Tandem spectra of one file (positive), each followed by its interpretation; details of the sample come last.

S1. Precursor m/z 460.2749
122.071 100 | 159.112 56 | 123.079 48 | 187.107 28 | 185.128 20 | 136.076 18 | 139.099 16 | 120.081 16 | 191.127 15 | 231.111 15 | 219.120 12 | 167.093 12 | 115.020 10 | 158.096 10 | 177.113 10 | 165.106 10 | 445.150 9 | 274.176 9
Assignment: Fragments with one fitting formula: 158.096 C11H12N+, 136.076 C8H10NO+, 120.081 C8H10N+. No confident formula. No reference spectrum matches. Eluted at 162 s.

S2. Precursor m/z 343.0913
307.072 100 <C17H11N2O4+ (2 H2O lost)> | 325.083 42 <C17H13N2O5+ (H2O lost)> | 148.040 27 <C8H6NO2+> | 166.049 23 <C8H8NO3+> | 279.077 19 <C16H11N2O3+ (CH2O2 + H2O lost)> | 308.075 15 | 263.080 15 <C16H11N2O2+ (CH4O4 lost)> | 192.069 7 | 110.070 6 | 341.171 6 | 223.088 6 | 166.089 6 | 120.043 5 <C7H6NO+> | 205.097 5 | 326.089 5 | 201.083 4 | 307.124 4 | 196.053 4
Assignment: Likely formula C17H14N2O6 ([M+H]+, ion C17H15N2O6+). Eluted at 160 s.

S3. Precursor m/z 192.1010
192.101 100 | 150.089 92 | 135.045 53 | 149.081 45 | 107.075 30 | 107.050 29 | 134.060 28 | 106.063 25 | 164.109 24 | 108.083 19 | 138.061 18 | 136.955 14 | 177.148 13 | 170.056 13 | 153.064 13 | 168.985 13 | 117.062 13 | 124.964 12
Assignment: Best ion formula, uncertain: C11H14NO2+. Much of the strong signal is not assigned to this ion. Eluted at 155 s.

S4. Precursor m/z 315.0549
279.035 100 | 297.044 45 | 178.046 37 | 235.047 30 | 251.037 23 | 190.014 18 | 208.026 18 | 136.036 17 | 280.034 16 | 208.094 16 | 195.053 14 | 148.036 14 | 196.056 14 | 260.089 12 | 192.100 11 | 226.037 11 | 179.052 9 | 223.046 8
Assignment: Neutral losses: H2O to 297.044, CH2O2 + H2O to 251.037. Tentative formulas, best first: C10H11N4O8+, score 0.09. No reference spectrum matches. Eluted at 128 s.

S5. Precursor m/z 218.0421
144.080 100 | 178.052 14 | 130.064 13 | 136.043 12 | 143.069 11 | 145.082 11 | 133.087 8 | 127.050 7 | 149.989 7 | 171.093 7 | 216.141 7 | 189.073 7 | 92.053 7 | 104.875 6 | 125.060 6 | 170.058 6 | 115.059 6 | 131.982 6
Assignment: Composition C9H9NNaO4+; not identified further. This ion alone may not settle the call. Much of the strong signal is not assigned to this ion. Eluted at 112 s.

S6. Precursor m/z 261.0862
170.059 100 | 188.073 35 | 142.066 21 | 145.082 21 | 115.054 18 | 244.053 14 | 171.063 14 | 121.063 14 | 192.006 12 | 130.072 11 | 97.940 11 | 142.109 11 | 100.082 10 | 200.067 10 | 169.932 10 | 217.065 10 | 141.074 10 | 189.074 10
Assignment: Best ion formula, uncertain: C13H13N2O4+. Much of the strong signal is not assigned to this ion. Eluted at 120 s.

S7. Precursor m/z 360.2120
215.137 100 <C10H19N2O3+> | 197.129 51 <C10H17N2O2+> | 137.025 38 | 283.061 30 | 265.053 27 | 161.061 24 | 156.079 24 | 148.040 23 <C8H6NO2+> | 255.064 23 | 129.102 22 <C6H13N2O+> | 136.073 22 | 163.040 21 | 166.050 19 <C8H8NO3+> | 180.068 16 | 266.057 15 | 316.135 15 | 116.074 15 | 185.163 15
Assignment: Best ion formula, uncertain: C16H30N3O6+. This scan alone may not settle the call. Eluted at 158 s.
Ranked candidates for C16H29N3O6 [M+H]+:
- Leu-Glu-Val, CC(C)CC(N)C(=O)NC(CCC(=O)O)C(=O)NC(C(=O)O)C(C)C, p=9%
- Glu-Ile-Val, CCC(C)C(NC(=O)C(N)CCC(=O)O)C(=O)NC(C(=O)O)C(C)C, p=4%
- Ile-Glu-Val, CCC(C)C(N)C(=O)NC(CCC(=O)O)C(=O)NC(C(=O)O)C(C)C, p=3%
- Glu-Leu-Val, CC(C)CC(NC(=O)C(N)CCC(=O)O)C(=O)NC(C(=O)O)C(C)C, p=3%
- other, p=81%

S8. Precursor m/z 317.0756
281.056 100 <C15H9N2O4+ (2 H2O lost)> | 299.067 53 <C15H11N2O5+ (H2O lost)> | 136.038 46 <C7H6NO2+> | 136.076 37 | 195.091 36 <C13H11N2+> | 146.025 30 | 129.103 22 | 300.073 19 | 282.058 19 | 137.046 19 | 143.118 18 | 279.036 15 | 219.109 15 | 108.045 14 <C6H6NO+> | 226.092 14 | 119.049 14 <C8H7O+> | 207.110 12 | 168.107 10
Assignment: Likely formula C15H12N2O6 ([M+H]+, ion C15H13N2O6+). Class: Benzene and substituted derivatives. Eluted at 162 s.

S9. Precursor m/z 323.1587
177.054 100 <C10H9O3+> | 145.028 58 <C9H5O2+> | 178.057 31 | 117.035 21 | 321.145 19 | 189.105 17 | 323.160 17 <C16H23N2O5+ (precursor)> | 130.049 16 <C5H8NO3+> | 129.101 16 <C6H13N2O+> | 109.071 15 | 145.066 14 | 172.072 13 | 207.109 13 | 138.093 12 | 139.044 12 | 125.066 12 | 100.082 12 | 146.035 12
Assignment: Best ion formula, uncertain: C16H23N2O5+. Eluted at 160 s.

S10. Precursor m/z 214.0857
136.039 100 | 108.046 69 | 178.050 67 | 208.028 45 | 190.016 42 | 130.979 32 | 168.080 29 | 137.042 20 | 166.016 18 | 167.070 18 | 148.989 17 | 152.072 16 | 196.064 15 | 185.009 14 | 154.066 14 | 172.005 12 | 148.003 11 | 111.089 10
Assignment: Composition C13H12NO2+; not identified further. This scan alone may not settle the call. Much of the strong signal is not assigned to this ion. Eluted at 138 s.

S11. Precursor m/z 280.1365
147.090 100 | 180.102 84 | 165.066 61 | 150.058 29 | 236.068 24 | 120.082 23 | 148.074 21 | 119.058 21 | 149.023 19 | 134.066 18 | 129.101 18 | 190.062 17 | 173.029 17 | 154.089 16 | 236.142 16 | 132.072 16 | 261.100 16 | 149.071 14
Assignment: Fragments with one fitting formula: 120.082 C8H10N+. No confident formula. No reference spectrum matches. Eluted at 164 s.

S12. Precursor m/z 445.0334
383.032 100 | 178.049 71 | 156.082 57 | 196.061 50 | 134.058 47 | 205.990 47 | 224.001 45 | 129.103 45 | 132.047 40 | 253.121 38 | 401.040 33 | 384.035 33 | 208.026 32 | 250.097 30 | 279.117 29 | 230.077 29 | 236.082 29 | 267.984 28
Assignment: Neutral losses: CO2 to 401.040. No confident formula. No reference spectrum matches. Eluted at 112 s.

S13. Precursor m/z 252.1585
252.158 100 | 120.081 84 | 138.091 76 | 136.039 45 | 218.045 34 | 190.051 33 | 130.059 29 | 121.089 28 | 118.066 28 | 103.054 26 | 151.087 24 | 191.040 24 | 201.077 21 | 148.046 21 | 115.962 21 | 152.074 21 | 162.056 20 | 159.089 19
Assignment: Best ion formula, uncertain: C14H22NO3+. Much of the strong signal is not assigned to this ion. Eluted at 167 s.

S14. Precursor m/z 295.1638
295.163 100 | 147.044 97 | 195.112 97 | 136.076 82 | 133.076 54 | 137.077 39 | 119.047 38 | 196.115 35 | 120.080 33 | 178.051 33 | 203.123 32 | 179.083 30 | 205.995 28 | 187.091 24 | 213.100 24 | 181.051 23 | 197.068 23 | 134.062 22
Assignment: Tentatively Ile-Tyr, CCC(C)C(N)C(=O)NC(Cc1ccc(O)cc1)C(=O)O or a related isomer (C15H22N2O4, [M+H]+). Eluted at 144 s.

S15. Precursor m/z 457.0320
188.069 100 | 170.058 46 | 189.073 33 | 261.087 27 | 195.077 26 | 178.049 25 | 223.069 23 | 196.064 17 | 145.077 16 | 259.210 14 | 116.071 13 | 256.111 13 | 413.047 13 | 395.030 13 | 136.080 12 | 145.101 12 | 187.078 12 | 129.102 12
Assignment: Fragments with one fitting formula: 145.101 C11H13+, 116.071 C5H10NO2+. No confident formula. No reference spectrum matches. Eluted at 121 s.

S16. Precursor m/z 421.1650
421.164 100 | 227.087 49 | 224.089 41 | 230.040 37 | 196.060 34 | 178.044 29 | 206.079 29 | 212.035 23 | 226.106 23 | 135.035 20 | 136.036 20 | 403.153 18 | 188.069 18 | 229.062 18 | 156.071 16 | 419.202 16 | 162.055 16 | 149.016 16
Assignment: Neutral losses: H2O to 403.153. No confident formula. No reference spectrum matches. Eluted at 137 s.

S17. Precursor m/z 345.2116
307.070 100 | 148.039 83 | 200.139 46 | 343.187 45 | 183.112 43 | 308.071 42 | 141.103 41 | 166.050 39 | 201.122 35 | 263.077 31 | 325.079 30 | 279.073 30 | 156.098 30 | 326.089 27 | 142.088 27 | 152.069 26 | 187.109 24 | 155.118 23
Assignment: Composition C15H29N4O5+; not identified further. This scan alone may not settle the call. Eluted at 151 s.

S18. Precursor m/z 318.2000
173.128 100 <C8H17N2O2+> | 159.111 51 | 146.024 50 | 110.072 49 | 136.039 48 <C7H6NO2+> | 299.067 47 | 136.074 46 | 219.113 38 <C12H15N2O2+ (C2H13NO3 lost)> | 128.106 36 <C7H14NO+> | 195.090 34 | 281.055 33 | 129.104 29 | 206.091 26 | 227.083 24 | 190.091 23 | 174.128 22 <C12H16N+> | 130.063 21 | 219.084 21
Assignment: Best ion formula, uncertain: C14H28N3O5+. This scan alone may not settle the call. Eluted at 153 s.
Ranked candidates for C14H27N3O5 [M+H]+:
- Ser-Leu-Val, CC(C)CC(NC(=O)C(N)CO)C(=O)NC(C(=O)O)C(C)C, p=14%
- Leu-Ser-Val, CC(C)CC(N)C(=O)NC(CO)C(=O)NC(C(=O)O)C(C)C, p=7%
- Ser-Ile-Val, CCC(C)C(NC(=O)C(N)CO)C(=O)NC(C(=O)O)C(C)C, p=5%
- other, p=74%

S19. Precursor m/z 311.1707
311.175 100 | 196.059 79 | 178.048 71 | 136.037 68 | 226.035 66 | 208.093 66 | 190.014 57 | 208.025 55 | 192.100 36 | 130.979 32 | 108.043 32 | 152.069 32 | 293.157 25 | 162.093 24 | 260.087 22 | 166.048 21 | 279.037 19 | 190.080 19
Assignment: No confident formula. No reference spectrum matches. Eluted at 135 s.

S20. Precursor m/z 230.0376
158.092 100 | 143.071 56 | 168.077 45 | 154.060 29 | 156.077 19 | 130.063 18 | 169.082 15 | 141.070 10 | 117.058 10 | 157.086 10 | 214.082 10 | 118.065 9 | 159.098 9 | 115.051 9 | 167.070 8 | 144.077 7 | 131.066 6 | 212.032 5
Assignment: Fragments with one fitting formula: 141.070 C11H9+, 118.065 C8H8N+. No confident formula. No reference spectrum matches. Eluted at 130 s.

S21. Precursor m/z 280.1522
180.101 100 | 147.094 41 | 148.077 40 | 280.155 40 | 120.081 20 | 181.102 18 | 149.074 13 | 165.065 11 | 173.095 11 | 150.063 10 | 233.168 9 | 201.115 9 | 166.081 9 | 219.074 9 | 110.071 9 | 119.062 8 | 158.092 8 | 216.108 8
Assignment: Best ion formula, uncertain: C15H22NO4+. This scan alone may not settle the call. Eluted at 166 s.

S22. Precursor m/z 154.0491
108.045 100 <C6H6NO+ (CH2O2 lost)> | 136.038 27 <C7H6NO2+ (H2O lost)> | 107.047 20 | 109.047 16 | 117.031 11 | 107.023 10 | 92.051 10 | 126.968 9 | 143.059 9 | 137.048 9 | 93.061 9 | 148.093 8 | 154.046 8 | 148.042 8 | 146.056 8 | 102.907 7 | 125.058 7 | 117.056 7
Assignment: Likely formula C7H7NO3 ([M+H]+, ion C7H8NO3+). Eluted at 155 s.

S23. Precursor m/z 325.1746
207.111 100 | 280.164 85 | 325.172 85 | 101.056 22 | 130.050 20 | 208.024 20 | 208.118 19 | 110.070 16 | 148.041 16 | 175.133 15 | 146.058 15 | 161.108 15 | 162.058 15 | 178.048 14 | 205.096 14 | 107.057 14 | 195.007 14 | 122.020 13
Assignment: Fragments with one fitting formula: 130.050 C5H8NO3+. No confident formula. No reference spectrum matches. Eluted at 139 s.

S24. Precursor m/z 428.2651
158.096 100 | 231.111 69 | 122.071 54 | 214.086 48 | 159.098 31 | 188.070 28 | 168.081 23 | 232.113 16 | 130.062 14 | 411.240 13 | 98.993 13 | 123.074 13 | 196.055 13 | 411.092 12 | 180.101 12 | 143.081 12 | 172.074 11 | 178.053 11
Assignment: Neutral losses: NH3 to 411.240. Fragments with one fitting formula: 158.096 C11H12N+. No confident formula. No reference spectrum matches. Eluted at 145 s.

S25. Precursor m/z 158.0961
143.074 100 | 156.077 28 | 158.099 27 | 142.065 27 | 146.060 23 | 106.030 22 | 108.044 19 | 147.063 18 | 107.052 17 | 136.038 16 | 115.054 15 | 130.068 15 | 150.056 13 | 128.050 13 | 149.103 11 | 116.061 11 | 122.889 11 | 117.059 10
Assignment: Likely formula C11H11N ([M+H]+, ion C11H12N+). Much of the strong signal is not assigned to this ion. Eluted at 139 s.

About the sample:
Organisms in the study include: Homo sapiens, Rattus norvegicus
MS platform: maXis
Preparation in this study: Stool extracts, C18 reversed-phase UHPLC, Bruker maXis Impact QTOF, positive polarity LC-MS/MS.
Sample metadata: method: C18 RP-UHPLC, positive mode, Bruker maXis Impact; material: stool
Data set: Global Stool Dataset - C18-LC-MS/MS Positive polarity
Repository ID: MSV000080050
